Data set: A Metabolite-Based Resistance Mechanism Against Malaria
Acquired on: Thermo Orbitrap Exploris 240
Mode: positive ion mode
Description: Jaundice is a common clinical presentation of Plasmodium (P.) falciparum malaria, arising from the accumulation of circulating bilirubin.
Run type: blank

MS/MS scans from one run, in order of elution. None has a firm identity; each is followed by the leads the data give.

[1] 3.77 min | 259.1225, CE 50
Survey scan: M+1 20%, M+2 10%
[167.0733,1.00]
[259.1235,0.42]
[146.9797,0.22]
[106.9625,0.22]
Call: Tentative composition C18H15N2+. Estimated probability 0.64.
Fragment ions: 167.0733 C12H9N+•; 259.1235 C18H15N2+ precursor

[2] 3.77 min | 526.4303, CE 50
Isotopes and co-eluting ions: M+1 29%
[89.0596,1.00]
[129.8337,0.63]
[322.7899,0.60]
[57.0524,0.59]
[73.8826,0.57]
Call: Tentative composition C27H60NO8+. A better scan would help confirm this. Much of the strong signal is not assigned to this ion.

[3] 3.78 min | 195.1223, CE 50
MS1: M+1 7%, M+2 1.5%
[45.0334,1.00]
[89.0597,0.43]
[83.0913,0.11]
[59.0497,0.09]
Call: C8H19O5+; most likely C8H18O5 as [M+H]+. No structure assigned. Estimated probability 0.82.
Fragment ions: 45.0334 C2H5O+; 59.0497 C3H7O+; 89.0597 C4H9O2+

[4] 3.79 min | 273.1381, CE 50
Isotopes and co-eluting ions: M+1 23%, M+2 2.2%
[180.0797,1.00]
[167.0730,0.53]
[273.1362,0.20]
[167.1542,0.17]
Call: The ion is C19H17N2+. A better scan would help confirm this. Estimated probability 0.94.
Ranked candidates for C19H16N2 [M+H]+: N,N'-diphenylbenzenecarboximidamide, c1ccc(N=C(Nc2ccccc2)c2ccccc2)cc1: 7%; N-(benzhydrylideneamino)aniline, c1ccc(NN=C(c2ccccc2)c2ccccc2)cc1: 3%; none of these: 90%
Fragment ions: 167.0730 C12H9N+•; 180.0797 C13H10N+; 273.1362 C19H17N2+ precursor

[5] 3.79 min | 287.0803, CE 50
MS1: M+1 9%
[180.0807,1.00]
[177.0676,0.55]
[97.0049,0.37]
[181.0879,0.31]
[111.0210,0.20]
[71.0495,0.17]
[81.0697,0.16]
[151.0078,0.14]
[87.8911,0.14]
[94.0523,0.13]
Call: Tentative composition C9H21O6P2+. Estimated probability 0.70.
Ranked candidates for C9H20O6P2 [M+H]+: CCC1(COP(C)(=O)OC)COP(C)(=O)OC1: 37%; none of these: 63%
Fragment ions: 71.0495 C4H7O+; 81.0697 C6H9+; 97.0049 CH6O3P+; 111.0210 C2H8O3P+; 177.0676 C7H14O3P+

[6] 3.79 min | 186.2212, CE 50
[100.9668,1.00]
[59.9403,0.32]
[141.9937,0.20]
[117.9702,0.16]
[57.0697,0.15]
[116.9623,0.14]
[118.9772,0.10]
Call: Tentative composition C12H28N+. A better scan would help confirm this. Much of the strong signal is not assigned to this ion. The spectrum may be mixed.

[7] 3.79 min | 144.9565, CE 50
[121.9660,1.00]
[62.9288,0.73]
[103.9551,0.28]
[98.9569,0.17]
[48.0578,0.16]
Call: Likely inorganic or metal-containing ion. Estimated probability 0.65. The spectrum may be mixed.

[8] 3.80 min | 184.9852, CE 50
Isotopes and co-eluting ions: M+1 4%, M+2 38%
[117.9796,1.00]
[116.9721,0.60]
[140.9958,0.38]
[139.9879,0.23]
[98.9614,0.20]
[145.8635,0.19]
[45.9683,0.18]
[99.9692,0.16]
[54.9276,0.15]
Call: Likely inorganic or metal-containing ion. Estimated probability 0.80.

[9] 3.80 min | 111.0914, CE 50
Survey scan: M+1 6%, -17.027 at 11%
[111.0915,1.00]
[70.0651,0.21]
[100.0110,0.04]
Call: The ion is C6H11N2+. A better scan would help confirm this. Estimated probability 0.97.
Fragment ions: 70.0651 C4H8N+; 111.0915 C6H11N2+ precursor

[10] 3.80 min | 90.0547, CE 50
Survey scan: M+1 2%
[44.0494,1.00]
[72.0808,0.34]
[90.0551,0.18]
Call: [M+H]+ of C3H7NO2; best candidate, uncertain: Alanine, CC(N)C(=O)O. Estimated probability 0.51.
Ranked candidates for C3H7NO2 [M+H]+: Alanine, CC(N)C(=O)O: 51%; Sarcosine, CNCC(=O)O: 13%; none of these: 36%
Fragment ions: 44.0494 C2H6N+; 90.0551 C3H8NO2+ precursor

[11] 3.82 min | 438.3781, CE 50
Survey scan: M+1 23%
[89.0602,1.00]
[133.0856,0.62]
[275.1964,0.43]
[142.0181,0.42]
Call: Tentative composition C23H52NO6+. A better scan would help confirm this. Estimated probability 0.69.

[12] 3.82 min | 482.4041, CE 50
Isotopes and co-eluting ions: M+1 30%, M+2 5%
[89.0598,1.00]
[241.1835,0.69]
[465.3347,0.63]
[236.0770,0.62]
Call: The ion is C25H56NO7+. A better scan would help confirm this.

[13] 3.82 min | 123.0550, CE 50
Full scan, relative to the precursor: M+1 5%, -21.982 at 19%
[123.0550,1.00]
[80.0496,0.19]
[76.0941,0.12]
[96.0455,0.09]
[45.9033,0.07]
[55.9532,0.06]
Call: C6H7N2O+; most likely C6H6N2O as [M+H]+. No structure assigned.

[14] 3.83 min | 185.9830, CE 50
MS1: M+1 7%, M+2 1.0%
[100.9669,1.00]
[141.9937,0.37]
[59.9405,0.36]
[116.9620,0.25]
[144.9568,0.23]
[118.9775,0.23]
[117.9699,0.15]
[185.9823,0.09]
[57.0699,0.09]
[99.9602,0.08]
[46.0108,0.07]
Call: Likely inorganic or metal-containing ion. Estimated probability 0.80.

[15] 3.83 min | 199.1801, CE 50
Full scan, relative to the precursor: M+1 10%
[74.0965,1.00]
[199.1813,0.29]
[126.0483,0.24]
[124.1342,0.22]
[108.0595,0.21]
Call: Tentative composition C11H23N2O+. Estimated probability 0.72.
Fragment ions: 74.0965 C4H12N+; 199.1813 C11H23N2O+ precursor

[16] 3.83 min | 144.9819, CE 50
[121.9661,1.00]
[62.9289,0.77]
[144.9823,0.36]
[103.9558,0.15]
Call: Likely inorganic or metal-containing ion. A better scan would help confirm this. Estimated probability 0.78. The spectrum may be mixed.

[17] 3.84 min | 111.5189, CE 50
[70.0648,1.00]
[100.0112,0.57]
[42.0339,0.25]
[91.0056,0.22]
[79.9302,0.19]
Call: No formula scored well. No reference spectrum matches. The spectrum may be mixed.

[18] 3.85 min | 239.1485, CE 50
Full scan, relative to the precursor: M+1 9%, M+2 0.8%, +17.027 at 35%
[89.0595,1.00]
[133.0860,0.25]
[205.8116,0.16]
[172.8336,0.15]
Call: C10H23O6+; most likely C10H22O6 as [M+H]+. No structure assigned. Estimated probability 0.90.
Ranked candidates for C10H22O6 [M+H]+: pentaethylene glycol, OCCOCCOCCOCCOCCO: 36%; none of these: 64%
Fragment ions: 89.0595 C4H9O2+; 133.0860 C6H13O3+

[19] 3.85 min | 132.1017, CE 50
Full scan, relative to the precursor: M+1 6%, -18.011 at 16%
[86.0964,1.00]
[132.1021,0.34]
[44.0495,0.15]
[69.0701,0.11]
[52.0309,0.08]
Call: Likely Leucine, CC(C)CC(N)C(=O)O or a close isomer (C6H13NO2, [M+H]+). Likely class: Carboxylic acids and derivatives. Estimated probability 0.82.
Ranked candidates for C6H13NO2 [M+H]+: Leucine, CC(C)CC(N)C(=O)O: 82%; none of these: 18%
Fragment ions: 44.0495 C2H6N+; 69.0701 C5H9+; 86.0964 C5H12N+; 132.1021 C6H14NO2+ precursor

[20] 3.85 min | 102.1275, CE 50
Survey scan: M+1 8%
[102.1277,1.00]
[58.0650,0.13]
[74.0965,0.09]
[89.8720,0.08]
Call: C6H16N+; most likely C6H15N as [M+H]+. No structure assigned. Likely class: Organonitrogen compounds. Estimated probability 0.73.
Ranked candidates for C6H15N [M+H]+: Triethylamine, CCN(CC)CC: 30%; hexylamine, CCCCCCN: 26%; 1,3-Dimethylbutylamine, CC(C)CC(C)N: 4%; none of these: 40%
Fragment ions: 58.0650 C3H8N+; 74.0965 C4H12N+; 102.1277 C6H16N+ precursor

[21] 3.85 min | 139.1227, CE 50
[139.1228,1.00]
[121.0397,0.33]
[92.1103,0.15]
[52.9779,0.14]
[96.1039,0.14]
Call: The ion is C8H15N2+. A better scan would help confirm this. The spectrum may be mixed.

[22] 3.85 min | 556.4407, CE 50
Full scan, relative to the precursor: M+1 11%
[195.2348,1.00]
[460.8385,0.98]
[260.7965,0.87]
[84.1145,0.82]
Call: Tentative composition C28H62NO9+. A better scan would help confirm this. Much of the strong signal is not assigned to this ion.

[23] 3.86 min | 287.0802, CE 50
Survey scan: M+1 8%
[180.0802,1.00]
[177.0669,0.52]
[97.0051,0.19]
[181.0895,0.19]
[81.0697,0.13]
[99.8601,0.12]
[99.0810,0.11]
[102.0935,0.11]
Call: Tentative composition C9H21O6P2+. Much of the strong signal is not assigned to this ion.

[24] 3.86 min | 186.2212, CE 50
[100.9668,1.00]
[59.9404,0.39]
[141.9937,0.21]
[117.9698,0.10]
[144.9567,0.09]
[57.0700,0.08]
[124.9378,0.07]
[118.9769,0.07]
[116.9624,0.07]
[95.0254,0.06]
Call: The ion is C12H28N+. A better scan would help confirm this. Much of the strong signal is not assigned to this ion. The spectrum may be mixed.

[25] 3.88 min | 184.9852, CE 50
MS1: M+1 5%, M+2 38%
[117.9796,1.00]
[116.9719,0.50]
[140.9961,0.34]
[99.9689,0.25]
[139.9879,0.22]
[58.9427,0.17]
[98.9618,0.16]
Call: Likely inorganic or metal-containing ion. Estimated probability 0.80.

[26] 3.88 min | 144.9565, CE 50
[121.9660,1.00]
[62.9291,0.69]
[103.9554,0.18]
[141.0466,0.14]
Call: Likely inorganic or metal-containing ion. Estimated probability 0.80. The spectrum may be mixed.

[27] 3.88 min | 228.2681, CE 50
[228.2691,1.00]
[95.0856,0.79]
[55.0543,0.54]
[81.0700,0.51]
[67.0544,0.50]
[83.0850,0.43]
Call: Tentative composition C15H34N+. The spectrum may be mixed.

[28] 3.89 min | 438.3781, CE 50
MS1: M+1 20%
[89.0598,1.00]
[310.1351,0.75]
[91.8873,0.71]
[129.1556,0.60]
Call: The ion is C23H52NO6+. A better scan would help confirm this. Much of the strong signal is not assigned to this ion.

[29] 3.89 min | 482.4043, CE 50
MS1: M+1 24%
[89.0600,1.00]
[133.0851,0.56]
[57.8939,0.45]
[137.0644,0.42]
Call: C25H56NO7+; most likely C25H52O7 as [M+NH4]+. No structure assigned. Likely class: Organooxygen compounds. A better scan would help confirm this. Estimated probability 0.91.
Ranked candidates for C25H52O7 [M+NH4]+: CCCCCCCCCCCCCOCCOCCOCCOCCOCCOCCO: 46%; CC(C)CCCCCCCCCCOCCOCCOCCOCCOCCOCCO: 3%; none of these: 51%
